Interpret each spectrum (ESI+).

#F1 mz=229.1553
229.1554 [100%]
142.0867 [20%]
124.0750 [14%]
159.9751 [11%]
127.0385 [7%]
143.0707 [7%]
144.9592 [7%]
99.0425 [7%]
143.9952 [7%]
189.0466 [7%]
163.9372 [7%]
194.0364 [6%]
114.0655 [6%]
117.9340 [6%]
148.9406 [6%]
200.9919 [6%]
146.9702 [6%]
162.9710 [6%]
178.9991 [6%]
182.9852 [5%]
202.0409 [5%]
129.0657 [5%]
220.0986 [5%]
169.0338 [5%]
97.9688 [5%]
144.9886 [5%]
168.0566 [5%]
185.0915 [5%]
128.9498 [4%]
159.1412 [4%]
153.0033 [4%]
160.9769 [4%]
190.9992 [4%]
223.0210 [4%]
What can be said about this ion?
Tentative composition C11H21N2O3+. A better scan would help confirm this. Retention time: 44 s.

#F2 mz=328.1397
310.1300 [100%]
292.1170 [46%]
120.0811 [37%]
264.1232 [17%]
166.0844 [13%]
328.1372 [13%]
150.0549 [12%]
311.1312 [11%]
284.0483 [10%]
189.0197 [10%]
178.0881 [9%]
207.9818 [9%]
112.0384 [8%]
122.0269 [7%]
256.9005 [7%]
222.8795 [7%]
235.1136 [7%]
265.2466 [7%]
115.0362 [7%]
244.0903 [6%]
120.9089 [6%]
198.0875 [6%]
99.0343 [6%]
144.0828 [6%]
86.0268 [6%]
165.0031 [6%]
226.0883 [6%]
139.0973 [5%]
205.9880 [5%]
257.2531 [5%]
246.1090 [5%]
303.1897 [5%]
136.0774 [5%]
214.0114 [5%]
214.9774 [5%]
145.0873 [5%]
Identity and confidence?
C15H22NO7+; most likely C15H21NO7 as [M+H]+. No structure assigned. Retention time: 45 s.

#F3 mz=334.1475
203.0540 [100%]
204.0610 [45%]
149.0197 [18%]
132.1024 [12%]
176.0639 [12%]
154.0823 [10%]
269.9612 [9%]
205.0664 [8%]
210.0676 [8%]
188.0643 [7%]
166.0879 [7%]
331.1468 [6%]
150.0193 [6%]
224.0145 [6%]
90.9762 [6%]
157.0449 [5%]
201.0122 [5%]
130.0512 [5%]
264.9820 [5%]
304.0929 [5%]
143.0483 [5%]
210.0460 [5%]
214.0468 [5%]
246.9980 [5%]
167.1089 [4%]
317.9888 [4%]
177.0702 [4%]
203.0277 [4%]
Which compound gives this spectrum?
Tentative composition C18H24NO3S+. A better scan would help confirm this. Retention time: 31 s.

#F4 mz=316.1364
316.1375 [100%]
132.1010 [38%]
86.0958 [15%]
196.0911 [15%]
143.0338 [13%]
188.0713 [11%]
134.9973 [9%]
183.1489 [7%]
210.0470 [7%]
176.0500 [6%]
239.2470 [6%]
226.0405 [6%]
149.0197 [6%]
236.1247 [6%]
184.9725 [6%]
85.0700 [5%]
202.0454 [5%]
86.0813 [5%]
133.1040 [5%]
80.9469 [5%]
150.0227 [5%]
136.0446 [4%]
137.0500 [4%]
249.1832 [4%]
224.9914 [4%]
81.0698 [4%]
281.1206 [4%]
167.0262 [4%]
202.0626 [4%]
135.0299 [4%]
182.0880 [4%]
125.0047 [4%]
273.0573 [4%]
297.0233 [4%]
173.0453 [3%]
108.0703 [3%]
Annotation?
Ion formula C12H23NNaO7+; adduct and structure open. Another ion of the same compound would help confirm this. Retention time: 33 s.

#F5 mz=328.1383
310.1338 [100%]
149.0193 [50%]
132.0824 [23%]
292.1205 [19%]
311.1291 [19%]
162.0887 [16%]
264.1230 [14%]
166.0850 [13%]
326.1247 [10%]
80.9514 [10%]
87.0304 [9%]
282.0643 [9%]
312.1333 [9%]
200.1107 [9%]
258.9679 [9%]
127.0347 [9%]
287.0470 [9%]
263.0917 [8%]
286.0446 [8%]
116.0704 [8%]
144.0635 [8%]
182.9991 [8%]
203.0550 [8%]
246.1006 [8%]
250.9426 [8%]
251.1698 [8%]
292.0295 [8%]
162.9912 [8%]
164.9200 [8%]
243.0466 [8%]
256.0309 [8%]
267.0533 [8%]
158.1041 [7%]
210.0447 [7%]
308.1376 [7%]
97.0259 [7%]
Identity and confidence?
Ion formula C15H22NO7+; adduct and structure open. A better scan would help confirm this. Some main peaks are unassigned, so the spectrum may be mixed. Retention time: 39 s.

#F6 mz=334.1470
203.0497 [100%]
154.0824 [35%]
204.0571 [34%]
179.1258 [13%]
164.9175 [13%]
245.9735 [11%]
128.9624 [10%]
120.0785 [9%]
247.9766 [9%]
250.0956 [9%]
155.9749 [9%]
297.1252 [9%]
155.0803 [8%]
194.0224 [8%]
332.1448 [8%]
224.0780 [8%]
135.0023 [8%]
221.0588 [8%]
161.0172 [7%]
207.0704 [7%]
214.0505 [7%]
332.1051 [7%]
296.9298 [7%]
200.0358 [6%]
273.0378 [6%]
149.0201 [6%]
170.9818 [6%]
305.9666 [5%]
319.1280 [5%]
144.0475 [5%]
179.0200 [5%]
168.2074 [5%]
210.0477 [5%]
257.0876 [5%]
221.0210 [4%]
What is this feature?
Tentative composition C18H24NO3S+. A better scan would help confirm this. Some main peaks are unassigned, so the spectrum may be mixed. Retention time: 32 s.

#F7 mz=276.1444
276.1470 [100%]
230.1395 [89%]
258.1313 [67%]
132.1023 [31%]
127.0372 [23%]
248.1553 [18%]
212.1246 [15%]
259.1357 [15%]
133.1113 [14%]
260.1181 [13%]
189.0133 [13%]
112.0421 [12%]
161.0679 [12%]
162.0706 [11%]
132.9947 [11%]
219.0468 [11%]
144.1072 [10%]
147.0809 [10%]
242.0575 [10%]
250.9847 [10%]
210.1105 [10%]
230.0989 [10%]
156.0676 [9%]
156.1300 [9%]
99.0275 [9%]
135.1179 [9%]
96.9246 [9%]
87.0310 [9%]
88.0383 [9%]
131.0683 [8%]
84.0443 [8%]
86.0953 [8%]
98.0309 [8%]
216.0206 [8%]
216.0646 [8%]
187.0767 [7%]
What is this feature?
Losses from the precursor: CH2O2 to 230.1395. By mass alone: 132.1023 C6H14NO2+, 84.0443 C4H6NO+. Retention time: 42 s.

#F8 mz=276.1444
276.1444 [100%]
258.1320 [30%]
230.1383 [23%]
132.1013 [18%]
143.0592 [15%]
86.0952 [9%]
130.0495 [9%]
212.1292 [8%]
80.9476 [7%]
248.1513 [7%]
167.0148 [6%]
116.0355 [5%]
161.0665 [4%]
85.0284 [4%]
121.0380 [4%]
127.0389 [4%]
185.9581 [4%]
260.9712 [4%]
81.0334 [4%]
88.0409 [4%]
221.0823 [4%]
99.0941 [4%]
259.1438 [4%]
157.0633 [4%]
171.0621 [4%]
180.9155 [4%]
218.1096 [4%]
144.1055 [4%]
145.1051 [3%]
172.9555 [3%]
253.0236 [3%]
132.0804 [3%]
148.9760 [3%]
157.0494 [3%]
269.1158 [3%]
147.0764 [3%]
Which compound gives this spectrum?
Ion formula C12H22NO6+; adduct and structure open. Retention time: 41 s.

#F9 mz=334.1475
203.0531 [100%] <C12H11OS+>
204.0634 [94%]
154.0821 [24%]
132.1021 [22%] <C6H14NO2+>
176.0657 [13%] <C11H12S+•>
109.1023 [9%]
166.0863 [9%] <C9H12NO2+>
165.0596 [9%]
210.0516 [9%]
166.0550 [8%]
195.0444 [7%]
202.1083 [7%]
295.9509 [7%]
142.9368 [7%]
147.9901 [7%]
149.0164 [7%]
235.9978 [7%]
290.0163 [7%]
308.9641 [7%]
154.0412 [6%]
261.8745 [6%]
205.0735 [6%]
297.9637 [6%]
316.0760 [6%]
203.0220 [5%]
205.1201 [5%]
226.0448 [5%]
292.0161 [5%]
243.1443 [5%]
175.1440 [5%]
214.0505 [5%] <C12H8NO3+>
222.0750 [5%]
82.9444 [5%]
136.0741 [5%]
154.8775 [5%]
167.1409 [5%]
Annotation?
C18H24NO3S+; most likely C18H23NO3S as [M+H]+. No structure assigned. A better scan would help confirm this. Retention time: 34 s.

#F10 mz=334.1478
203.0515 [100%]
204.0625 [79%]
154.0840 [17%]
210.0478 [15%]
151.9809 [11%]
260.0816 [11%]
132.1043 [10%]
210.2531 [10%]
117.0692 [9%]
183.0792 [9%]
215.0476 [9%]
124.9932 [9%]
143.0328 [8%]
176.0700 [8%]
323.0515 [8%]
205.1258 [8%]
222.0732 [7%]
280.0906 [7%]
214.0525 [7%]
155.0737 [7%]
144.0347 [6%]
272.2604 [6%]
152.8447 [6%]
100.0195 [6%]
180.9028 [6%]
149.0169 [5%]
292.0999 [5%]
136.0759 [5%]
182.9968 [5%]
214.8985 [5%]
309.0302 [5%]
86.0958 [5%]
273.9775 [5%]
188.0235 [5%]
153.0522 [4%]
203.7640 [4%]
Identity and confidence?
Tentative composition C18H24NO3S+. A better scan would help confirm this. Some main peaks are unassigned, so the spectrum may be mixed. Retention time: 35 s.

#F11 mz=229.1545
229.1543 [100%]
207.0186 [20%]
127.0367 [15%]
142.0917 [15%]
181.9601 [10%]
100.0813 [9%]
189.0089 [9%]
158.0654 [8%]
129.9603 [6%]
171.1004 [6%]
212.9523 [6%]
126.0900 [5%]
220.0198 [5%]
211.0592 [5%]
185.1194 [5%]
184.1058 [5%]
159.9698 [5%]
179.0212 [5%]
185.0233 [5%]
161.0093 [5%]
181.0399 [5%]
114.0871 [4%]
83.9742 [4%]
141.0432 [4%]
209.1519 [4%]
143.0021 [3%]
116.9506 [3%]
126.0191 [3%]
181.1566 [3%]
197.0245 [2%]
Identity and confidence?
Tentative composition C11H21N2O3+. A better scan would help confirm this. Retention time: 40 s.

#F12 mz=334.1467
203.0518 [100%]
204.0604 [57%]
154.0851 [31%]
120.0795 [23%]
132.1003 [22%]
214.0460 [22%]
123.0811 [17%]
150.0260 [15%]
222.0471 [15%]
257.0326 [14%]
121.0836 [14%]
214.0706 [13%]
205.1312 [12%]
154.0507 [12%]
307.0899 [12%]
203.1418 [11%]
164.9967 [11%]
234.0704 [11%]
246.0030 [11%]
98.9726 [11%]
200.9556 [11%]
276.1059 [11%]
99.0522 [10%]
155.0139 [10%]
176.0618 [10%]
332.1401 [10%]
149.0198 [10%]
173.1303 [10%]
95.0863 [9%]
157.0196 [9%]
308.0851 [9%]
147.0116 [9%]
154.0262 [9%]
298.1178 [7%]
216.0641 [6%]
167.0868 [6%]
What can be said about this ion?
Tentative composition C18H24NO3S+. Retention time: 37 s.

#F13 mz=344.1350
326.1252 [100%] <C16H16N5O3+ (loss of H2O)>
120.0819 [45%]
166.0846 [39%] <C7H10N4O+•>
110.0724 [36%]
136.0755 [35%] <C8H10NO+>
308.1191 [26%]
176.0652 [23%]
148.0778 [21%]
160.0791 [19%]
161.0695 [18%] <C7H7N5+•>
182.0838 [18%] <C12H10N2+•>
280.1205 [17%]
165.0528 [17%] <C7H7N3O2+•>
144.0695 [16%]
327.1361 [15%]
156.0722 [14%]
133.1076 [12%]
81.0690 [11%] <C6H9+>
123.0531 [11%]
119.0475 [11%] <C6H5N3+•>
159.0810 [11%] <C11H11O+>
278.1404 [10%]
97.0265 [10%] <C3H3N3O+•>
147.0427 [10%]
173.9912 [10%]
107.0479 [9%]
163.0374 [9%]
214.0903 [9%]
238.9724 [9%]
107.0799 [9%]
298.1226 [8%]
127.0374 [8%]
143.0643 [8%]
243.9552 [8%]
249.2013 [8%]
85.0293 [8%]
What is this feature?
Tentative composition C16H18N5O4+. Retention time: 39 s.
Structure candidates for C16H17N5O4 [M+H]+, most likely first: 0.14 COc1ccc(N2CC(O)Cn3c2nc2c3c(=O)[nH]c(=O)n2C)cc1; 0.86 something else

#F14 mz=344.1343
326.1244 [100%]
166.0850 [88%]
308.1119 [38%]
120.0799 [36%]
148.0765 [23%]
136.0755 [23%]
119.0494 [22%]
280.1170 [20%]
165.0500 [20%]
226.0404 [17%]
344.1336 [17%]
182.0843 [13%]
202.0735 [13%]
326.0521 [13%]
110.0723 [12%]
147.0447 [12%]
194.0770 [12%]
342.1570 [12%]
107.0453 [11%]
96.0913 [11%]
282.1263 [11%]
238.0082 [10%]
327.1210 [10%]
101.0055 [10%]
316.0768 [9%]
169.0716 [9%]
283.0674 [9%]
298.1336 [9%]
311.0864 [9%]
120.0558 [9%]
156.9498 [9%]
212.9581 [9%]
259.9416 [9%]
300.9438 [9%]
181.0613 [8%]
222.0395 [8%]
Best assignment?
Tentative composition C15H22NO8+. Retention time: 40 s.

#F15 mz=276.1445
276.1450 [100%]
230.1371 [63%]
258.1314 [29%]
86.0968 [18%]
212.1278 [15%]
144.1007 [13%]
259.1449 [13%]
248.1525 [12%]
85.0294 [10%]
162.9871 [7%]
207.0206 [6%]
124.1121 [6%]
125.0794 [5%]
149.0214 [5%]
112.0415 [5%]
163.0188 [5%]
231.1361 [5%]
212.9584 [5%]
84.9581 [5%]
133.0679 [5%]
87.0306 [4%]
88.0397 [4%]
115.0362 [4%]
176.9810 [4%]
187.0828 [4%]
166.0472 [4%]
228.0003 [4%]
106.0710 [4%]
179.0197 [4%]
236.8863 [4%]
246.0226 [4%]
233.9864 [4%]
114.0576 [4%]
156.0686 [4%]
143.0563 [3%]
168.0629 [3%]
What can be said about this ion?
Ion formula C12H22NO6+; adduct and structure open. Retention time: 43 s.

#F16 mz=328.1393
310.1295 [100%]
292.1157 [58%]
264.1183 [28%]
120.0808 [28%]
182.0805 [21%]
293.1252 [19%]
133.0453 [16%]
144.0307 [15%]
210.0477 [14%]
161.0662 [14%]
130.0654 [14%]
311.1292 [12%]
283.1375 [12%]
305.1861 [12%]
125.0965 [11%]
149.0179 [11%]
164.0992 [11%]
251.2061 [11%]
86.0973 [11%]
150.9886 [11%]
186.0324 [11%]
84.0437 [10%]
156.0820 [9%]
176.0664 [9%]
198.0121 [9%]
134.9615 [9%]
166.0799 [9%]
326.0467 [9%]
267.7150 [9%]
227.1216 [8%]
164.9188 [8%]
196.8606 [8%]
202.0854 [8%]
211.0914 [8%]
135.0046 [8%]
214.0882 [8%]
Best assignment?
Tentative composition C15H22NO7+. Retention time: 40 s.

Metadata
Sample origin: Homo sapiens
MS platform: maXis 4G
Preparation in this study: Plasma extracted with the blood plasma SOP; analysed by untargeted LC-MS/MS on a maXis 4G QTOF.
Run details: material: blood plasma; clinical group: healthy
Dataset: Nobel twin study blood plasma
Repository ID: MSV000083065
